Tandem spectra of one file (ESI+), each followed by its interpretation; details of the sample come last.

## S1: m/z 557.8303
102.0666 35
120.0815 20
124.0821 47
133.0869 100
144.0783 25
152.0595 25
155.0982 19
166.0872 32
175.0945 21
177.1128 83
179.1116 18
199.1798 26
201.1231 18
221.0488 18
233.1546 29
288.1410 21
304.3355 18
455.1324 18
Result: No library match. No formula scored well. Fragments with one fitting formula: 120.0815 C8H10N+. Often a marker: 120.0815 (phenylalanine immonium); isomers are possible. It comes off at 294 s.

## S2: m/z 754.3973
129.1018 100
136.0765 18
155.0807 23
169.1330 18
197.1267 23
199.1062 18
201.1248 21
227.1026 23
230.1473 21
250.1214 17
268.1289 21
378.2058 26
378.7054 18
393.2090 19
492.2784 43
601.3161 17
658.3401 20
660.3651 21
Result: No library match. No formula scored well. Fragments with one fitting formula: 136.0765 C8H10NO+. Often a marker: 136.0765 (tyrosine immonium); isomers are possible. It comes off at 253 s.

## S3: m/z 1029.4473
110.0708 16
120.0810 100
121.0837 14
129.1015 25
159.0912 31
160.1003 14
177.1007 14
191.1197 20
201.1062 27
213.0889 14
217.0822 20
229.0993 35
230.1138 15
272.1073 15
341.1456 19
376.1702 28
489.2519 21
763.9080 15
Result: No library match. No formula scored well. Fragments with one fitting formula: 120.0810 C8H10N+. Often a marker: 120.0810 (phenylalanine immonium); isomers are possible. It comes off at 383 s.

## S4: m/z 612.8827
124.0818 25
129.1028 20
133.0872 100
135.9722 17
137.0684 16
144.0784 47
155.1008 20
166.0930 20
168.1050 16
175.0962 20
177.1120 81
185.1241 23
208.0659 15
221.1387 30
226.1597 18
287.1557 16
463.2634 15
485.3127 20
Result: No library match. No formula scored well. Fragments with one fitting formula: 129.1028 C6H13N2O+. It comes off at 304 s.

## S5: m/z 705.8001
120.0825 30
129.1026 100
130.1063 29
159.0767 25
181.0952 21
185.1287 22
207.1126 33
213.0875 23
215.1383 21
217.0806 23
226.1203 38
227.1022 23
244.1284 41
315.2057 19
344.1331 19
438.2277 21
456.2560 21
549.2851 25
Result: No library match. No formula scored well. Fragments with one fitting formula: 129.1026 C6H13N2O+. It comes off at 230 s.

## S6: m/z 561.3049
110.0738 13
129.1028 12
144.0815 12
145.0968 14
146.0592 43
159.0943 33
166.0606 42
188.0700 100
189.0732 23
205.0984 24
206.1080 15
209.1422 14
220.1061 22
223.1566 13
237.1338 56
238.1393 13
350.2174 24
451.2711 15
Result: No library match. No formula scored well. Fragments with one fitting formula: 144.0815 C10H10N+, 129.1028 C6H13N2O+. It comes off at 272 s.

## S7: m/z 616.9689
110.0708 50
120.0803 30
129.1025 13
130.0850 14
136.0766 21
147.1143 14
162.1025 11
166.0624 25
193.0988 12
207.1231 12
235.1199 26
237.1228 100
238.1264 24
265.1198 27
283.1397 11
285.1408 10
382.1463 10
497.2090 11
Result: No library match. No formula scored well. Fragments with one fitting formula: 120.0803 C8H10N+. Often a marker: 120.0803 (phenylalanine immonium); isomers are possible. It comes off at 255 s.

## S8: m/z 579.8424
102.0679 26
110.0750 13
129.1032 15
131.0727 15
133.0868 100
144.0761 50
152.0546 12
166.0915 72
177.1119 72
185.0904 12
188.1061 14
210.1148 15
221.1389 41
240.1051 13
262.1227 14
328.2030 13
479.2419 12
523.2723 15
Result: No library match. No formula scored well. Fragments with one fitting formula: 129.1032 C6H13N2O+. It comes off at 295 s.

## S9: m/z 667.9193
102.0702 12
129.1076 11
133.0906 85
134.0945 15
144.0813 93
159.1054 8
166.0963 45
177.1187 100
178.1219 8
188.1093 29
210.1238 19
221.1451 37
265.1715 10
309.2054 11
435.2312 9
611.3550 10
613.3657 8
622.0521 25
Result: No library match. No formula scored well. Fragments with one fitting formula: 144.0813 C10H10N+. It comes off at 308 s.

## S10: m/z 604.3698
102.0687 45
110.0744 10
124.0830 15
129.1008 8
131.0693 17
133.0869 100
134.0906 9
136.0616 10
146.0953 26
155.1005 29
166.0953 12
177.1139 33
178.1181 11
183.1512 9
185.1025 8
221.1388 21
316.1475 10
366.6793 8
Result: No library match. No formula scored well. It comes off at 303 s.

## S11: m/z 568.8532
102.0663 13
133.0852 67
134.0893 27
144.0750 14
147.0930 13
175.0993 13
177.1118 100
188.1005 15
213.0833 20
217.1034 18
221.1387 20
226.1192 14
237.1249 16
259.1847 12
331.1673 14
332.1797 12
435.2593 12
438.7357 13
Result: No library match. No formula scored well. Fragments with one fitting formula: 144.0750 C5H10N3O2+. It comes off at 297 s.

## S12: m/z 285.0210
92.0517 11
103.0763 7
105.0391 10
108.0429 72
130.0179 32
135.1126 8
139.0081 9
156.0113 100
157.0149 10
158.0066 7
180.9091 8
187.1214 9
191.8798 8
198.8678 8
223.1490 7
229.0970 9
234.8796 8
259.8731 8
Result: [M+H]+ of C10H9ClN4O2S; best candidate, uncertain: Sulfaclozine, Nc1ccc(S(=O)(=O)Nc2cncc(Cl)n2)cc1. Likely class: Benzene and substituted derivatives. Estimated probability 0.56. It comes off at 231 s.
Candidates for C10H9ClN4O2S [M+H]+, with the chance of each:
  Sulfaclozine, Nc1ccc(S(=O)(=O)Nc2cncc(Cl)n2)cc1, p=56%
  Sulfachloropyridazine, Nc1ccc(S(=O)(=O)Nc2ccc(Cl)nn2)cc1, p=37%
  sulfachlorpyrazine, Nc1ccc(S(=O)(=O)Nc2cnc(Cl)cn2)cc1, p=3%
  something else, p=4%

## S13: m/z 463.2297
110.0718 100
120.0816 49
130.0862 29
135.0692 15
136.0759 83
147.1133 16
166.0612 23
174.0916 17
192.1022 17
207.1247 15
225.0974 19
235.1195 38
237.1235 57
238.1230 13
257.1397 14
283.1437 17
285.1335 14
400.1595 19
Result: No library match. Ranked ion formulas (unconfirmed): C20H35N2O10+, score 0.20. Fragments with one fitting formula: 120.0816 C8H10N+. Often a marker: 120.0816 (phenylalanine immonium); isomers are possible. It comes off at 255 s.

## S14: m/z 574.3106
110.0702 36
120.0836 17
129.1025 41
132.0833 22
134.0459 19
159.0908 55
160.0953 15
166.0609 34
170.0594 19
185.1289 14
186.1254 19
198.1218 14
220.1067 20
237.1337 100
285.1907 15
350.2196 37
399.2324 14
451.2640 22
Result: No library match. No formula scored well. It comes off at 281 s.

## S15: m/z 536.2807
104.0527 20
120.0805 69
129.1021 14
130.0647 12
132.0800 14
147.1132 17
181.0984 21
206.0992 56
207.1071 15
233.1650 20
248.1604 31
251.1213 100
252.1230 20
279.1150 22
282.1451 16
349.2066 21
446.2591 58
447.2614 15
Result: Best ion formula, uncertain: C28H42NO9+. This spectrum alone may not be enough to confirm it. Much of the strong signal is not assigned to this ion. It comes off at 279 s.

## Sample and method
Source: Homo sapiens
Acquired on: maXis
Method: aqueous extract, maXis
Material: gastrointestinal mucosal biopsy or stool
Dataset: Human dataset
Accession: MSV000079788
